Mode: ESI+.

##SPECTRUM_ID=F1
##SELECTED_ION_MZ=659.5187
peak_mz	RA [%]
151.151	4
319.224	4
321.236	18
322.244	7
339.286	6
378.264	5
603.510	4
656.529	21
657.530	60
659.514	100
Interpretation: Ion formula C39H72NaO6+; adduct and structure open. A better scan would help confirm this. RT = 679 s

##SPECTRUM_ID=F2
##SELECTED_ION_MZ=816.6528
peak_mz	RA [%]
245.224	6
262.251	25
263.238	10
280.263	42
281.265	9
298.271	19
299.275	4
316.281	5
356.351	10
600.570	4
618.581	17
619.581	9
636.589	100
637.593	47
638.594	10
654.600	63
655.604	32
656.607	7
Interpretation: A weak lead: HexCer 40:1;O4, C46H89NO10, [M+H]+. RT = 680 s.
Peak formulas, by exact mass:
  655.604 C44H79O3+ (loss of C2H11NO7)
  654.600 C40H80NO5+ (loss of C6H10O5)
  636.589 C40H78NO4+ (loss of C6H12O6)
  619.581 C44H75O+ (loss of C2H15NO9)
  618.581 C40H76NO3+ (loss of C6H14O7)
  356.351 C22H46NO2+
  316.281 C18H38NO3+
  298.271 C18H36NO2+
  280.263 C18H34NO+
  263.238 C18H31O+
  262.251 C18H32N+
  245.224 C18H29+

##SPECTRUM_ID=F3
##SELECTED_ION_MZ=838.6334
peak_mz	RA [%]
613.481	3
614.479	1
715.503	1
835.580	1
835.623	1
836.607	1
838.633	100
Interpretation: Ion formula C46H89NNaO10+; adduct and structure open. This ion alone may not settle the call. RT = 680 s

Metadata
Source given for the study: food metagenome
Instrument: maXis
Study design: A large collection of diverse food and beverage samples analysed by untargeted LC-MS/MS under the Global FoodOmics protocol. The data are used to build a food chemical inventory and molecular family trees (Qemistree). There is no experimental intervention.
Method: dilution 1x
Material: avocado
Study: GFOP - subsets - Qemistree
Repository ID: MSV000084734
